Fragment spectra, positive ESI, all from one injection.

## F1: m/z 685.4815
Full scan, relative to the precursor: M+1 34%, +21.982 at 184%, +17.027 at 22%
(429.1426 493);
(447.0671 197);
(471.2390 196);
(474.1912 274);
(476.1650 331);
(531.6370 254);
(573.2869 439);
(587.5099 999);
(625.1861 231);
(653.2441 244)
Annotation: Ion formula probably C38H70O8P+. This scan alone may not settle the call. Some main peaks are unassigned, so the spectrum may be mixed. Eluted at 42.6 min. Collision energy 35.

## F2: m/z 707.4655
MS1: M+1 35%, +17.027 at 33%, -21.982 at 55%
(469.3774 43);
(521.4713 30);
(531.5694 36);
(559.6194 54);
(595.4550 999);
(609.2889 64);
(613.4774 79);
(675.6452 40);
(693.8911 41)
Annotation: Ion formula probably C38H69NaO8P+. Another ion of the same compound would help confirm this. Eluted at 42.6 min. Collision energy 35.

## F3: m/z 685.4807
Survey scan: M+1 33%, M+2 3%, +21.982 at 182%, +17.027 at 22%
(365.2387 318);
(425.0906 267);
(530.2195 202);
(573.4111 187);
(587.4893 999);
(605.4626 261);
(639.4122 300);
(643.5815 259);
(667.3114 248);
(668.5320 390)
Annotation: Ion formula probably C38H70O8P+. This scan alone may not settle the call. Some main peaks are unassigned, so the spectrum may be mixed. Eluted at 42.6 min. Collision energy 35.

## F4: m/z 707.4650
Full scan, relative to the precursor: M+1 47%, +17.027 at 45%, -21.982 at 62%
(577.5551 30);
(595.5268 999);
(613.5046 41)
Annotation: Ion formula probably C38H69NaO8P+. Another ion of the same compound would help confirm this. Some main peaks are unassigned, so the spectrum may be mixed. Eluted at 42.6 min. Collision energy 35.

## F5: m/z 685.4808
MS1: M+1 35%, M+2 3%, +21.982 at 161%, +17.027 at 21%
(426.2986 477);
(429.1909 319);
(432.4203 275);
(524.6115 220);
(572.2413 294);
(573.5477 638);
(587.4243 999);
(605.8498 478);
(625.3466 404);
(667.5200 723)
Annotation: Ion formula probably C38H70O8P+. This scan alone may not settle the call. Some main peaks are unassigned, so the spectrum may be mixed. Eluted at 42.6 min. Collision energy 35.

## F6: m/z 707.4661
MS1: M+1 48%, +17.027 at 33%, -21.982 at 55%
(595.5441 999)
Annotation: Ion formula probably C38H69NaO8P+. Another ion of the same compound would help confirm this. Some main peaks are unassigned, so the spectrum may be mixed. Eluted at 42.6 min. Collision energy 35.

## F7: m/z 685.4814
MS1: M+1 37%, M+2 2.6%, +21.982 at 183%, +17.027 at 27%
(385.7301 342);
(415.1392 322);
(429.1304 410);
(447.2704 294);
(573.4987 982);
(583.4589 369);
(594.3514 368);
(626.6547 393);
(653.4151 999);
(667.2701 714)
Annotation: Ion formula probably C38H70O8P+. This scan alone may not settle the call. Some main peaks are unassigned, so the spectrum may be mixed. Eluted at 42.6 min. Collision energy 35.

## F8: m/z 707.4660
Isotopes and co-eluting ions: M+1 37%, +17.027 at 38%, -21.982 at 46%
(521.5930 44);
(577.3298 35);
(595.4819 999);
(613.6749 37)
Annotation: Ion formula probably C38H69NaO8P+. Another ion of the same compound would help confirm this. Eluted at 42.7 min. Collision energy 35.

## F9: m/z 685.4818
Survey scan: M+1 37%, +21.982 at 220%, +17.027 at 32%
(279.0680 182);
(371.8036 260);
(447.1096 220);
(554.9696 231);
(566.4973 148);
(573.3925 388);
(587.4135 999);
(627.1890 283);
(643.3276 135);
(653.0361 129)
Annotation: Ion formula probably C38H70O8P+. This scan alone may not settle the call. Some main peaks are unassigned, so the spectrum may be mixed. Eluted at 42.7 min. Collision energy 35.

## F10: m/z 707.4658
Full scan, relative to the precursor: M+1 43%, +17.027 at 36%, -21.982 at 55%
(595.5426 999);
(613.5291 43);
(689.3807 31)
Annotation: Ion formula probably C38H69NaO8P+. Another ion of the same compound would help confirm this. Some main peaks are unassigned, so the spectrum may be mixed. Eluted at 42.7 min. Collision energy 35.

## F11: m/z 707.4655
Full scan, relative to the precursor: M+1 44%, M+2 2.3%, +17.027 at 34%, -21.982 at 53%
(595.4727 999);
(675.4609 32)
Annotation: Ion formula probably C38H69NaO8P+. Another ion of the same compound would help confirm this. Eluted at 42.7 min. Collision energy 35.

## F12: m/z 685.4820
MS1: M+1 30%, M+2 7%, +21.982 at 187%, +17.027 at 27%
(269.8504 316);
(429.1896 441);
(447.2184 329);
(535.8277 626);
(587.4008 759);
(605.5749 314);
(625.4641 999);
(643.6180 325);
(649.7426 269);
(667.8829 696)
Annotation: Losses from the precursor: C2H4O2 to 625.4641. Ion formula probably C38H70O8P+. This scan alone may not settle the call. Some main peaks are unassigned, so the spectrum may be mixed. Eluted at 42.7 min. Collision energy 35.

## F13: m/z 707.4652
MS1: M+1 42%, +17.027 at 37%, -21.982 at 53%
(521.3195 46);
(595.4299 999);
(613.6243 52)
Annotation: Tentatively the lipid PA 35:3 (C38H69O8P, [M+Na]+). Another ion of the same compound would help confirm this. Eluted at 42.8 min. Collision energy 35.

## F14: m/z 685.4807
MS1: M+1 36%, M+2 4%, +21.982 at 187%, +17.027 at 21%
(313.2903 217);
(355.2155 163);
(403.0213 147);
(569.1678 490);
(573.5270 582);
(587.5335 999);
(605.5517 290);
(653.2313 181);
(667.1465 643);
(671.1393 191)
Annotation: Ion formula probably C38H70O8P+. This scan alone may not settle the call. Some main peaks are unassigned, so the spectrum may be mixed. Eluted at 42.8 min. Collision energy 35.

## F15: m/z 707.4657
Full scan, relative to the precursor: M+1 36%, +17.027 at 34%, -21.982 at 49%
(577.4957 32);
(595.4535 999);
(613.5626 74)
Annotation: Ion formula probably C38H69NaO8P+. Another ion of the same compound would help confirm this. Eluted at 42.8 min. Collision energy 35.

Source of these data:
Study organism: Brassica oleracea var. capitata
Instrument: LTQ-FT (Thermo Fisher Scientific)
Sample: cultivar: Kinkei201gou; organism: Brassica oleracea var. capitata; tissue: leaf
Dataset: Comparison of leaf metabolites among cabbage varieties
